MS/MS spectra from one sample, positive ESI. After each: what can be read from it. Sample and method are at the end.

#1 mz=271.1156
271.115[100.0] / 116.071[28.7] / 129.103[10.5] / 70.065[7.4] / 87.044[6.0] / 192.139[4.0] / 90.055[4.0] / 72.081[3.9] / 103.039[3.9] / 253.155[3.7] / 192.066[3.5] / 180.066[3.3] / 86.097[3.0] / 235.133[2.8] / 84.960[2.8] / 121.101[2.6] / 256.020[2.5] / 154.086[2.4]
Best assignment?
By mass alone: 129.103 C6H13N2O+, 121.101 C9H13+, 116.071 C5H10NO2+, 103.039 C4H7O3+, 90.055 C3H8NO2+, 87.044 C4H7O2+, 86.097 C5H12N+, 72.081 C4H10N+, 70.065 C4H8N+. No confident formula. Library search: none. Elutes at 64 s.

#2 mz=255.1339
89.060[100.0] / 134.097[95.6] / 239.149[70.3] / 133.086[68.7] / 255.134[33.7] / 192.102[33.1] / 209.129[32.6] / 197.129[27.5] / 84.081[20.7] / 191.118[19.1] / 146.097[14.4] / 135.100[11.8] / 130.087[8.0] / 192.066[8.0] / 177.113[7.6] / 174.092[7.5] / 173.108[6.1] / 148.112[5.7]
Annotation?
Likely formula C12H18N2O4 ([M+H]+, ion C12H19N2O4+). (p = 0.81). Elutes at 65 s.
Annotated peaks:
84.081: C5H10N+
89.060: C4H9O2+
130.087: C6H12NO2+
133.086: C6H13O3+
134.097: C9H12N+
146.097: C10H12N+
148.112: C10H14N+
173.108: C11H13N2+ (CH6O4 lost)
174.092: C11H12NO+ (CH7NO3 lost)
177.113: C8H17O4+ (C4H2N2 lost)
191.118: C11H15N2O+ (CH2O2 + H2O lost)
192.066: C10H10NO3+ (C2H9NO lost)
192.102: C11H14NO2+ (CH5NO2 lost)
197.129: C10H17N2O2+ (C2H2O2 lost)
209.129: C11H17N2O2+ (CH2O2 lost)
255.134: C12H19N2O4+ precursor

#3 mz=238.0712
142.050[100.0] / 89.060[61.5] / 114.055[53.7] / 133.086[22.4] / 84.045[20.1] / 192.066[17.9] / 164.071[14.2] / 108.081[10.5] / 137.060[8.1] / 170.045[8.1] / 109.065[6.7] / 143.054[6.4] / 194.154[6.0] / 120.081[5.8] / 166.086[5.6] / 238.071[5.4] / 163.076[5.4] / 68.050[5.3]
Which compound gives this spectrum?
Tentatively O=C(CN1C(=O)CCC1C(=O)O)c1ccco1 (C11H11NO5, [M+H]+). (p = 0.66). Elutes at 68 s.
Possible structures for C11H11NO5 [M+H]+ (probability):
O=C(CN1C(=O)CCC1C(=O)O)c1ccco1 (66%)
something else (34%)
Annotated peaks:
68.050: C4H6N+
84.045: C4H6NO+
108.081: C7H10N+
109.065: C7H9O+
114.055: C5H8NO2+
120.081: C8H10N+
137.060: C8H9O2+
142.050: C6H8NO3+ (C5H4O2 lost)
163.076: C10H11O2+ (CHNO3 lost)
164.071: C9H10NO2+ (C2H2O3 lost)
166.086: C9H12NO2+ (C2O3 lost)
170.045: C7H8NO4+ (C4H4O lost)
192.066: C10H10NO3+ (CH2O2 lost)
238.071: C11H12NO5+ precursor

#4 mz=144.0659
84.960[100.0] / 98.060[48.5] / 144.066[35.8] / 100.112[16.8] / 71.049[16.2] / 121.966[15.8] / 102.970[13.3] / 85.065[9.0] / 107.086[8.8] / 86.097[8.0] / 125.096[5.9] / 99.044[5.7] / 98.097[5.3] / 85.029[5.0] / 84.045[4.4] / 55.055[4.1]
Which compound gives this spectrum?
Ion formula C6H10NO3+; adduct and structure open. Another ion of the same compound would help confirm this. Much of the strong signal is not assigned to this ion. Elutes at 72 s.

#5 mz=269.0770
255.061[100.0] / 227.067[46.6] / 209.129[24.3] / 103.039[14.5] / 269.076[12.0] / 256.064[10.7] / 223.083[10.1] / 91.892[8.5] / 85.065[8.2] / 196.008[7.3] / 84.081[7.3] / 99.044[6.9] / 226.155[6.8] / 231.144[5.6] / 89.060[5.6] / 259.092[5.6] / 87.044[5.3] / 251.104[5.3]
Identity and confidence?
Tentative composition C11H13N2O6+. Another ion of the same compound would help confirm this. (p = 0.55). Elutes at 75 s.
Annotated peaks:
84.081: C5H10N+
85.065: C5H9O+
87.044: C4H7O2+
89.060: C4H9O2+
99.044: C5H7O2+
103.039: C4H7O3+
227.067: C9H11N2O5+ (C2H2O lost)
255.061: C10H11N2O6+ (CH2 lost)
269.076: C11H13N2O6+ precursor

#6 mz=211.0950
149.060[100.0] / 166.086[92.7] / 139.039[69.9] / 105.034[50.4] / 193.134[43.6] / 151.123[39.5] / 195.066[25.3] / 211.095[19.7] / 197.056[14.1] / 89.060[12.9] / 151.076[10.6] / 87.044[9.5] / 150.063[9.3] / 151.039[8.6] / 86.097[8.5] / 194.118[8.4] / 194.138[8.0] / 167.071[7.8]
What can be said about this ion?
By mass alone: 139.039 C7H7O3+, 89.060 C4H9O2+, 87.044 C4H7O2+. No confident formula. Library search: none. Elutes at 76 s.

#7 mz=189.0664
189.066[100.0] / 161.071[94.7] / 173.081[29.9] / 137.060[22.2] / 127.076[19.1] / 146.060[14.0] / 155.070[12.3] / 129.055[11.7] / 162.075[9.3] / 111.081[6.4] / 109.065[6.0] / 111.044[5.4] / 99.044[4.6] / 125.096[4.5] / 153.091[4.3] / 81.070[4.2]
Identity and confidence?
Neutral losses: CO to 161.071, HNCO to 146.060. By mass alone: 127.076 C7H11O2+, 111.081 C7H11O+, 111.044 C6H7O2+, 109.065 C7H9O+. No confident formula. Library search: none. Elutes at 78 s.

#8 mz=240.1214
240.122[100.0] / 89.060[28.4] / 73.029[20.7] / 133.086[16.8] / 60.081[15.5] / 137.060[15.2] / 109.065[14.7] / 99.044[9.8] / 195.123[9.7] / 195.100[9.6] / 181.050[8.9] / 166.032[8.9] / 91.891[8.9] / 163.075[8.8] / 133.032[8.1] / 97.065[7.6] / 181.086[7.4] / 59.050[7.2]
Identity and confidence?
Tentative composition C10H19NNaO4+. Another ion of the same compound would help confirm this. (p = 0.79). Elutes at 79 s.
Annotated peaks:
59.050: C3H7O+
60.081: C3H10N+
73.029: C3H5O2+
89.060: C4H9O2+
97.065: C6H9O+
99.044: C5H7O2+
109.065: C7H9O+
133.086: C6H13O3+
137.060: C8H9O2+
163.075: C10H11O2+ (H8NNaO2 lost)
181.086: C10H13O3+ (H6NNaO lost)
195.100: C9H16NaO3+ (CH3NO lost)
240.122: C10H19NNaO4+ precursor

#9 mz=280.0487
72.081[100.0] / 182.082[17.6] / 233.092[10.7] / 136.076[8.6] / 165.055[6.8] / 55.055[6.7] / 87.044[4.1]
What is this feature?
Ranked ion formulas (unconfirmed): C9H14NO7S+ (65% of fragment height); C12H11ClN3O3+ (65% of fragment height). If right, neutral C9H13NO7S, [M+H]+. Assuming C9H14NO7S+: assigned ions: 182.082 C9H12NO3+, 136.076 C8H10NO+, 87.044 C4H7O2+, 72.081 C4H10N+, 55.055 C4H7+. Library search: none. Elutes at 81 s.

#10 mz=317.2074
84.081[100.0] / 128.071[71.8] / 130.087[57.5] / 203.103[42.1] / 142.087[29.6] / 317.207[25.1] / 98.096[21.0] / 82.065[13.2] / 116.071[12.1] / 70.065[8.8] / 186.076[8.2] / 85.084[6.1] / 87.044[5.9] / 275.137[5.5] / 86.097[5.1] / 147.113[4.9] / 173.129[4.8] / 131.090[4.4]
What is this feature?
Likely formula C15H28N2O5 ([M+H]+, ion C15H29N2O5+). Likely class: Carboxylic acids and derivatives. (p = 0.87). Elutes at 82 s.
Annotated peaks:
70.065: C4H8N+
82.065: C5H8N+
84.081: C5H10N+
86.097: C5H12N+
87.044: C4H7O2+
98.096: C6H12N+
116.071: C5H10NO2+
128.071: C6H10NO2+
130.087: C6H12NO2+
142.087: C7H12NO2+
147.113: C6H15N2O2+
173.129: C8H17N2O2+
186.076: C8H12NO4+
203.103: C8H15N2O4+
317.207: C15H29N2O5+ precursor

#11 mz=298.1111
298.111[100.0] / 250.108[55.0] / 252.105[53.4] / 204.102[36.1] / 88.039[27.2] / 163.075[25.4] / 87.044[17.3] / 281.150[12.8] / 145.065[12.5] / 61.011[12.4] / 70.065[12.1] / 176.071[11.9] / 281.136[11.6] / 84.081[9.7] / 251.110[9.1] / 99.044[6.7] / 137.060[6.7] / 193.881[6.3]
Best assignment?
[M+H]+ of C14H19NO4S; a weak lead is CSCCC(NC(Cc1ccccc1)C(=O)O)C(=O)O or something close to it. (p = 0.58). Elutes at 83 s.
Possible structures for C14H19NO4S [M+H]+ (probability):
CSCCC(NC(Cc1ccccc1)C(=O)O)C(=O)O (31%)
something else (69%)
Annotated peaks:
61.011: C2H5S+
70.065: C4H8N+
84.081: C5H10N+
87.044: C4H7O2+
88.039: C3H6NO2+
99.044: C5H7O2+
137.060: C8H9O2+
145.065: C10H9O+
163.075: C10H11O2+
176.071: C10H10NO2+
204.102: C12H14NO2+ (C2H6O2S lost)
250.108: C13H16NO4+ (CH4S lost)
252.105: C13H18NO2S+ (CH2O2 lost)
298.111: C14H20NO4S+ precursor

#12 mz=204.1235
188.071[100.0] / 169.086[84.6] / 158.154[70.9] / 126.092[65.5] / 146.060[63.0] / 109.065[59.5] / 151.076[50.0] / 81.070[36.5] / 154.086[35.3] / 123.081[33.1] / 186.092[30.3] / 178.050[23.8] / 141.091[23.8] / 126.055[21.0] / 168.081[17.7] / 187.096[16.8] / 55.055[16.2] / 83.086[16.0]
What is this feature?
Ion formula C9H18NO4+; adduct and structure open. (p = 0.93). Elutes at 83 s.
Annotated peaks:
55.055: C4H7+
81.070: C6H9+
83.086: C6H11+
109.065: C7H9O+ (C2H9NO3 lost)
123.081: C8H11O+ (CH7NO3 lost)
126.055: C6H8NO2+ (C3H10O2 lost)
126.092: C7H12NO+ (C2H6O3 lost)
141.091: C8H13O2+ (CH5NO2 lost)
151.076: C9H11O2+ (2 H2O + NH3 lost)
154.086: C8H12NO2+ (CH6O2 lost)
169.086: C9H13O3+ (H2O + NH3 lost)
187.096: C9H15O4+ (NH3 lost)

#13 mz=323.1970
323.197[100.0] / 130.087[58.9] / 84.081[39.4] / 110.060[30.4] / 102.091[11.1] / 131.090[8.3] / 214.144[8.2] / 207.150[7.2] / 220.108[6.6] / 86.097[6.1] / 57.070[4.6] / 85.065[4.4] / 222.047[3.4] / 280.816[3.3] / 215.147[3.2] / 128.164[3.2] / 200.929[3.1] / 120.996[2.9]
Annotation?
Tentative composition C17H27N2O4+. (p = 0.73). Elutes at 86 s.
Annotated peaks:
57.070: C4H9+
84.081: C5H10N+
85.065: C5H9O+
86.097: C5H12N+
102.091: C5H12NO+
110.060: C6H8NO+
130.087: C6H12NO2+
207.150: C12H19N2O+
214.144: C11H20NO3+
323.197: C17H27N2O4+ precursor

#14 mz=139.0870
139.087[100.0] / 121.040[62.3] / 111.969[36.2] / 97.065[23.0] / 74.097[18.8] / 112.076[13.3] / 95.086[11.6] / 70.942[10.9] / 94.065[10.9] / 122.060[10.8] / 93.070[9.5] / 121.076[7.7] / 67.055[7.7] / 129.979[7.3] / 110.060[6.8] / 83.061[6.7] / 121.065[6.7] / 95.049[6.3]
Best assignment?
Tentative composition C7H11N2O+. Elutes at 86 s.

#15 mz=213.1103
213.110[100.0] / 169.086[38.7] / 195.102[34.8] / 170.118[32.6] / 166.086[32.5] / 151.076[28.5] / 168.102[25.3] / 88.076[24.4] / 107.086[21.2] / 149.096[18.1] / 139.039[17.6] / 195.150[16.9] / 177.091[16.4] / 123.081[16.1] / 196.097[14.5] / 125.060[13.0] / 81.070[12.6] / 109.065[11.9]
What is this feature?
By mass alone: 139.039 C7H7O3+, 109.065 C7H9O+, 88.076 C4H10NO+. No confident formula. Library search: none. Elutes at 86 s.

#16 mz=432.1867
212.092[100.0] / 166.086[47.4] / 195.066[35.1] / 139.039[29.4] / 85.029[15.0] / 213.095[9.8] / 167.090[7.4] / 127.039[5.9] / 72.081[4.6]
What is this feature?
By mass alone: 139.039 C7H7O3+, 127.039 C6H7O3+, 85.029 C4H5O2+. No confident formula. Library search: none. Elutes at 88 s.

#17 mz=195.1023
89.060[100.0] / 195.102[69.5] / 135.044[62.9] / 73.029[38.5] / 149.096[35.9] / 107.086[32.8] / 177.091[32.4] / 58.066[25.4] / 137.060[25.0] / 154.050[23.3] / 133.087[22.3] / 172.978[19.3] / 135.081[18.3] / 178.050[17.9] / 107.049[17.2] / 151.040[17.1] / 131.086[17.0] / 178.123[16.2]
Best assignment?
Neutral losses: H2O to 177.091, CH2O2 to 149.096, C2H4O2 to 135.081, CH2O2 + H2O to 131.086. By mass alone: 149.096 C10H13O+, 137.060 C8H9O2+, 135.081 C9H11O+, 131.086 C10H11+, 107.086 C8H11+, 107.049 C7H7O+, 89.060 C4H9O2+, 73.029 C3H5O2+, 58.066 C3H8N+. No confident formula. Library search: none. Elutes at 89 s.

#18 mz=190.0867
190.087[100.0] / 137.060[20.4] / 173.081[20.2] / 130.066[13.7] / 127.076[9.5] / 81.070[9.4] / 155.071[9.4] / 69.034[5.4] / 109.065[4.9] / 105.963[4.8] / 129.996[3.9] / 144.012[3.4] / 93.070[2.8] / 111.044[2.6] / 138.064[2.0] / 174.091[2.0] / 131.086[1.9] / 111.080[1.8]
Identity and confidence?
Likely formula C11H11NO2 ([M+H]+, ion C11H12NO2+). This scan alone may not settle the call. (p = 0.89). Elutes at 89 s.
Annotated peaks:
69.034: C4H5O+
81.070: C6H9+
93.070: C7H9+ (C4H3NO2 lost)
109.065: C7H9O+ (C4H3NO lost)
111.044: C6H7O2+ (C5H5N lost)
130.066: C9H8N+ (C2H4O2 lost)
131.086: C10H11+ (CHNO2 lost)
137.060: C8H9O2+ (C3H3N lost)
190.087: C11H12NO2+ precursor

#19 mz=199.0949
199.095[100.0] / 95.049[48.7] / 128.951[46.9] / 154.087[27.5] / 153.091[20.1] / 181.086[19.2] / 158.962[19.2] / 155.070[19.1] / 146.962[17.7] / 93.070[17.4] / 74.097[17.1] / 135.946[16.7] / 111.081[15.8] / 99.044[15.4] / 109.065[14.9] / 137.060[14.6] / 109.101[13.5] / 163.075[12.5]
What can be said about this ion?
By mass alone: 155.070 C8H11O3+, 154.087 C8H12NO2+, 137.060 C8H9O2+, 111.081 C7H11O+, 109.101 C8H13+, 109.065 C7H9O+, 99.044 C5H7O2+, 95.049 C6H7O+, 93.070 C7H9+. No confident formula. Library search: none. Elutes at 90 s.

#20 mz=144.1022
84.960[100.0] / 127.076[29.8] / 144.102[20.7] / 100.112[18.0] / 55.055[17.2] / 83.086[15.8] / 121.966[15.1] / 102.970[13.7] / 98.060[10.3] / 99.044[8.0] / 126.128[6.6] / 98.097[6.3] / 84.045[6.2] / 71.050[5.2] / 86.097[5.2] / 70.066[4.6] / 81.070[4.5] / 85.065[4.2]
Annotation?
Tentative composition C7H14NO2+. Elutes at 93 s.

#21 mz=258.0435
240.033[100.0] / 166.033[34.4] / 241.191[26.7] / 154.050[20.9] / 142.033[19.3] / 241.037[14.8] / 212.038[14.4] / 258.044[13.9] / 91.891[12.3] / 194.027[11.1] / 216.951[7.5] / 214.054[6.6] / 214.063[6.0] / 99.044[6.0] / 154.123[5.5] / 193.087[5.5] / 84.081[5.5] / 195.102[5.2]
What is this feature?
Likely formula C10H11NO5S ([M+H]+, ion C10H12NO5S+). (p = 0.83). Elutes at 93 s.
Annotated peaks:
99.044: C5H7O2+
142.033: C6H8NOS+
154.050: C7H8NO3+
166.033: C8H8NOS+ (C2H4O4 lost)
194.027: C9H8NO2S+ (CH2O2 + H2O lost)
212.038: C9H10NO3S+ (CH2O2 lost)
214.054: C9H12NO3S+ (CO2 lost)
240.033: C10H10NO4S+ (H2O lost)
258.044: C10H12NO5S+ precursor

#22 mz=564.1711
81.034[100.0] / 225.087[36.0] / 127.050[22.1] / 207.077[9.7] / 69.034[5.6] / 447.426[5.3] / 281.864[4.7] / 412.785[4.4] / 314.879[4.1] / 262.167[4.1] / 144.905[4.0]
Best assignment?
[M+NH4]+ of C20H27N4O12P; a weak lead is Cc1cn(C2CC(O)C(COP(=O)(O)OC3CC(n4cc(C)c(=O)[nH]c4=O)OC3CO)O2)c(=O)[nH]c1=O or something close to it. Likely class: Pyrimidine nucleotides. (p = 0.51). Elutes at 95 s.
Possible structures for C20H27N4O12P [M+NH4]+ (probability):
Cc1cn(C2CC(O)C(COP(=O)(O)OC3CC(n4cc(C)c(=O)[nH]c4=O)OC3CO)O2)c(=O)[nH]c1=O (39%)
Cc1cn(C2CC(OP(=O)(O)OC3CC(n4cc(C)c(=O)[nH]c4=O)OC3CO)C(CO)O2)c(=O)[nH]c1=O (25%)
something else (36%)
Annotated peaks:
69.034: C4H5O+
81.034: C5H5O+
127.050: C5H7N2O2+
207.077: C10H11N2O3+
225.087: C10H13N2O4+
262.167: C13H20N5O+

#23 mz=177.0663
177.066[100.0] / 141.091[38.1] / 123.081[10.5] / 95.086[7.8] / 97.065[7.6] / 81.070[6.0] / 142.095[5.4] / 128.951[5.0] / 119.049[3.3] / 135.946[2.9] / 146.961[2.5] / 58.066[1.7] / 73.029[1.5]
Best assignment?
Ion formula C9H9N2O2+; adduct and structure open. This scan alone may not settle the call. Elutes at 95 s.

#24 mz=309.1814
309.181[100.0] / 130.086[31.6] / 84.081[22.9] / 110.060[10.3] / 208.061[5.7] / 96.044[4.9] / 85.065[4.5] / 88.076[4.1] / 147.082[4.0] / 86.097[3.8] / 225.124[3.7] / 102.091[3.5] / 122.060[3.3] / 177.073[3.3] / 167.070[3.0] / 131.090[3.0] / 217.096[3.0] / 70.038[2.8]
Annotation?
Tentative composition C16H25N2O4+. (p = 0.81). Elutes at 97 s.
Annotated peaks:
84.081: C5H10N+
85.065: C5H9O+
86.097: C5H12N+
88.076: C4H10NO+
96.044: C5H6NO+
102.091: C5H12NO+
110.060: C6H8NO+
122.060: C7H8NO+
130.086: C6H12NO2+
147.082: C10H11O+
167.070: C9H11O3+
208.061: C10H10NO4+
225.124: C11H17N2O3+ (C5H8O lost)
309.181: C16H25N2O4+ precursor

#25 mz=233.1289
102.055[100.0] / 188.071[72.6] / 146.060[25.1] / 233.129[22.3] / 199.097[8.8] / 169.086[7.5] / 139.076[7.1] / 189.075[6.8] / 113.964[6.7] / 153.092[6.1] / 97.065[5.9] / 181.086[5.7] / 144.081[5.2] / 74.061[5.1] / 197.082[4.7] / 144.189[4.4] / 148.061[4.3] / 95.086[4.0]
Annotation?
[M+H]+ of C13H16N2O2, probably 2-(dimethylamino)-3-(1H-indol-3-yl)propanoic acid, CN(C)C(Cc1c[nH]c2ccccc12)C(=O)O. Likely class: Indoles and derivatives. (p = 0.75). Elutes at 101 s.
Possible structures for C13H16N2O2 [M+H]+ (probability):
2-(dimethylamino)-3-(1H-indol-3-yl)propanoic acid, CN(C)C(Cc1c[nH]c2ccccc12)C(=O)O (75%)
something else (25%)
Annotated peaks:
74.061: C3H8NO+
95.086: C7H11+
97.065: C6H9O+
102.055: C4H8NO2+
139.076: C8H11O2+ (C5H6N2 lost)
144.081: C10H10N+ (C3H7NO2 lost)
146.060: C9H8NO+ (C4H9NO lost)
153.092: C9H13O2+ (C4H4N2 lost)
188.071: C11H10NO2+ (C2H7N lost)
233.129: C13H17N2O2+ precursor

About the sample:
Species: Homo sapiens
Acquired on: Q Exactive
Study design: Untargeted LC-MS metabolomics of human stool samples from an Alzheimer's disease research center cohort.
Material: stool
Title: U19 Stanford ADRC Samples
